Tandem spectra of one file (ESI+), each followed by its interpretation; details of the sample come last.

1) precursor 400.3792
{"mass_to_charge": [400.3795,340.3580,314.3432,311.2966,338.3460], "rel_int": [100,24,2,1,1], "annotation": ["C24H50NO3+ (precursor)","C22H46NO+","C20H44NO+","",""]}
Result: Composition C24H50NO3+; not identified further. This scan alone may not settle the call. Confidence 0.90. tR 896 s.
Structure candidates for C24H46O3 [M+NH4]+, most likely first: Lauric anhydride, CCCCCCCCCCCC(=O)OC(=O)CCCCCCCCCCC, p=11%; other, p=89%

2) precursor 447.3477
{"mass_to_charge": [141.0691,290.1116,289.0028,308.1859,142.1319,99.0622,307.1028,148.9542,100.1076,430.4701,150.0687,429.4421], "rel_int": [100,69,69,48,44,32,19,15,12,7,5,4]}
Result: Ion formula probably C28H47O4+. This scan alone may not settle the call. Much of the strong signal is not assigned to this ion. tR 934 s.

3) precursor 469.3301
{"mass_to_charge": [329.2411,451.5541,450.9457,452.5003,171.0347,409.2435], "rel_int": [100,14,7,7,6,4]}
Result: Ion formula probably C28H46NaO4+. This scan alone may not settle the call. Much of the strong signal is not assigned to this ion. tR 929 s.

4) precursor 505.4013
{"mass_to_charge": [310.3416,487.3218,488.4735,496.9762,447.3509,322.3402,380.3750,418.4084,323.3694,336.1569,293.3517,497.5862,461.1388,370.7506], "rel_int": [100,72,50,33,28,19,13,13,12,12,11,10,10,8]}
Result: Ion formula probably C30H53N2O4+. This scan alone may not settle the call. tR 918 s.

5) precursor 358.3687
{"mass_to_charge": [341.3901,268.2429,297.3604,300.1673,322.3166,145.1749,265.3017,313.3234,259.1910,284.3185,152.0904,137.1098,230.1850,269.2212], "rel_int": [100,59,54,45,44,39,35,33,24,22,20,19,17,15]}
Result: Ion formula probably C22H48NO2+. Much of the strong signal is not assigned to this ion. tR 928 s.

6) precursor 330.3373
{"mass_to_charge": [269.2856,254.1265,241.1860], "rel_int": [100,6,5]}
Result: Composition C20H44NO2+; not identified further. tR 913 s.

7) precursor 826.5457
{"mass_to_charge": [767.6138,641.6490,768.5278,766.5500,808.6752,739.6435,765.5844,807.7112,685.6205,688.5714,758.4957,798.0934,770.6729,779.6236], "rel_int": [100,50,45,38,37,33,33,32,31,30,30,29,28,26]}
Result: Ion formula probably C41H81NO13P+. Another ion of the same compound would help confirm this. Much of the strong signal is not assigned to this ion. tR 888 s.

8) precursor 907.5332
{"mass_to_charge": [647.5305,282.9631,625.5264], "rel_int": [100,22,11], "annotation": ["","C8H5NaO8P+",""]}
Result: Ion C47H81NaO13P+, likely [M+Na]+ of C47H81O13P; structure open. Class: Glycerophospholipids. This scan alone may not settle the call. Confidence 0.91. tR 930 s.

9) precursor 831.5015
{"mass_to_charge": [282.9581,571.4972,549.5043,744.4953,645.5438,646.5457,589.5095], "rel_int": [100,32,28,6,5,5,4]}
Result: Ion formula probably C41H77NaO13P+. This scan alone may not settle the call. tR 901 s.

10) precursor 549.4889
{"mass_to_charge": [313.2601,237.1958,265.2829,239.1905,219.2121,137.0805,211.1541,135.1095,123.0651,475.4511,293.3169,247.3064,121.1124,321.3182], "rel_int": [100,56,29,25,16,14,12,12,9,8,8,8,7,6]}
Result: Composition C35H65O4+; not identified further. This scan alone may not settle the call. Much of the strong signal is not assigned to this ion. tR 913 s.

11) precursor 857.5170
{"mass_to_charge": [282.9738,597.5062,575.4624,615.5897,671.5388], "rel_int": [100,51,42,6,6], "annotation": ["","C34H70NaO6+","","",""]}
Result: A weak lead: PI 34:2, C43H79O13P, [M+Na]+. This scan alone may not settle the call. Confidence 0.70. tR 901 s.

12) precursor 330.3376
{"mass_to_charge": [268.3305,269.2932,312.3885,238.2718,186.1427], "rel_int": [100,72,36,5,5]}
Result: Ion formula probably C20H44NO2+. Much of the strong signal is not assigned to this ion. tR 931 s.

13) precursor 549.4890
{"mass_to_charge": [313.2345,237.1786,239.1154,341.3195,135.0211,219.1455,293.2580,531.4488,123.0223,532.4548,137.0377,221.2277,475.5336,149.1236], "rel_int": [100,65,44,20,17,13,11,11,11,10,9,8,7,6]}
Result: Composition C35H65O4+; not identified further. This scan alone may not settle the call. Much of the strong signal is not assigned to this ion. tR 923 s.

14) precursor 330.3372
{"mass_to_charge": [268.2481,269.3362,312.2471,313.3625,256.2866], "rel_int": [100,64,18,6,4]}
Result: Ion formula probably C20H44NO2+. Much of the strong signal is not assigned to this ion. tR 903 s.

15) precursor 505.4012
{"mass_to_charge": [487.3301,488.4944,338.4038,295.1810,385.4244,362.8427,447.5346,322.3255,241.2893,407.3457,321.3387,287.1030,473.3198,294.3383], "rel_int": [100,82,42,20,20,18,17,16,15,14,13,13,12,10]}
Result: Ion formula probably C30H53N2O4+. This scan alone may not settle the call. Much of the strong signal is not assigned to this ion. tR 928 s.

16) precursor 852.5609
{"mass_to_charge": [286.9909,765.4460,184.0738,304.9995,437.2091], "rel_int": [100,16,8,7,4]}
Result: Ion formula probably C43H83NO13P+. Another ion of the same compound would help confirm this. tR 898 s.

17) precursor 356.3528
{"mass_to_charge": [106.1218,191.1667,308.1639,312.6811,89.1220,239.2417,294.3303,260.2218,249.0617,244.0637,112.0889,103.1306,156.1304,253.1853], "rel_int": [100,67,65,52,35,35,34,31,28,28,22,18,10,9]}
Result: Composition C22H46NO2+; not identified further. Much of the strong signal is not assigned to this ion. tR 919 s.

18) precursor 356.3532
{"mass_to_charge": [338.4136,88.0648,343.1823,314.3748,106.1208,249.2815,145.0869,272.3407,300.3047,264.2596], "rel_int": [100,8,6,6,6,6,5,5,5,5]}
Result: Ion formula probably C22H46NO2+. Much of the strong signal is not assigned to this ion. tR 929 s.

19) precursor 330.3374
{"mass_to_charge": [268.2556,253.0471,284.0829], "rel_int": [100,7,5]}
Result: Ion formula probably C20H44NO2+. Much of the strong signal is not assigned to this ion. tR 922 s.

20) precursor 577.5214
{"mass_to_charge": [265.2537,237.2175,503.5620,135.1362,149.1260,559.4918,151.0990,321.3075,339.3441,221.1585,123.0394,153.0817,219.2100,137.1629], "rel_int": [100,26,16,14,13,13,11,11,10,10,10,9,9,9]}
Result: Ion formula probably C37H69O4+. This scan alone may not settle the call. tR 932 s.

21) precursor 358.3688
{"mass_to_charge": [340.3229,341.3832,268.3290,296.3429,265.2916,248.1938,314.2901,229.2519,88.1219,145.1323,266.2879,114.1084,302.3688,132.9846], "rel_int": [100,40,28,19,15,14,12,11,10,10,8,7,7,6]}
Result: Ion formula probably C22H48NO2+. tR 907 s.

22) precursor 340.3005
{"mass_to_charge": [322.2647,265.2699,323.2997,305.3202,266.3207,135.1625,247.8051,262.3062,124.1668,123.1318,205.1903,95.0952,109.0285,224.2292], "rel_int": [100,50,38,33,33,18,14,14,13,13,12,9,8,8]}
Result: Composition C24H38N+; not identified further. This scan alone may not settle the call. Much of the strong signal is not assigned to this ion. tR 889 s.

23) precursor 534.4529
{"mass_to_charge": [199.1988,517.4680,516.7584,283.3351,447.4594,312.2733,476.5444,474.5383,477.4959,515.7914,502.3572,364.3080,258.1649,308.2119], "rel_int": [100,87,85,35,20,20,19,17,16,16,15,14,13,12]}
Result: Composition C33H60NO4+; not identified further. This scan alone may not settle the call. Much of the strong signal is not assigned to this ion. tR 923 s.

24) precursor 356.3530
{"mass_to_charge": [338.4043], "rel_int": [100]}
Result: Composition C22H46NO2+; not identified further. Much of the strong signal is not assigned to this ion. tR 890 s.

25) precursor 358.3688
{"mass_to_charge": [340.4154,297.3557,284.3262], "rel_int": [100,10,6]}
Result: Ion formula probably C22H48NO2+. tR 917 s.

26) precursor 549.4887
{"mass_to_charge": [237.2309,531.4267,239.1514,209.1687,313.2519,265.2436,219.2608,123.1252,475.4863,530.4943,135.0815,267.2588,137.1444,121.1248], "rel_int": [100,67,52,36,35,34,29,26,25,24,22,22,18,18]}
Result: Composition C35H65O4+; not identified further. This scan alone may not settle the call. Much of the strong signal is not assigned to this ion. tR 903 s.

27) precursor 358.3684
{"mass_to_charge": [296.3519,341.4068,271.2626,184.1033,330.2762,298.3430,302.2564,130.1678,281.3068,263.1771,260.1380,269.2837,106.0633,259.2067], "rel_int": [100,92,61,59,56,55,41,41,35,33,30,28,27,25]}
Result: Composition C22H48NO2+; not identified further. tR 898 s.

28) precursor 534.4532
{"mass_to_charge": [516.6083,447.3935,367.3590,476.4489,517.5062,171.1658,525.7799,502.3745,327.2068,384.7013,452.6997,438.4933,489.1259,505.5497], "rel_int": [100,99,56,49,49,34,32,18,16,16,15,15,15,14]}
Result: Ion formula probably C33H60NO4+. This scan alone may not settle the call. Much of the strong signal is not assigned to this ion. tR 932 s.

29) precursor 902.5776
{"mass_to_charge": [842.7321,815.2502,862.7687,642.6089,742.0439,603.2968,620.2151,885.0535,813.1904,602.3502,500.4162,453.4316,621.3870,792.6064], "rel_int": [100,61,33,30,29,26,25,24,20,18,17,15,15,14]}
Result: Ion formula probably C47H85NO13P+. This scan alone may not settle the call. Much of the strong signal is not assigned to this ion. tR 927 s.

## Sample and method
Organism or sample type: Homo sapiens
Instrument: LTQ Orbitrap Velos
Study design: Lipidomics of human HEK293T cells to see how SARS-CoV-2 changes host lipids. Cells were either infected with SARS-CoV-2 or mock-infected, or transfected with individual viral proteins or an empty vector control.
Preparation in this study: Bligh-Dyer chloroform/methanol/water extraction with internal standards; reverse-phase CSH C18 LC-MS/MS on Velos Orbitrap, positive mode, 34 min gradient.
Strain: HEK293T
Time: 48 h
Material: cells
Data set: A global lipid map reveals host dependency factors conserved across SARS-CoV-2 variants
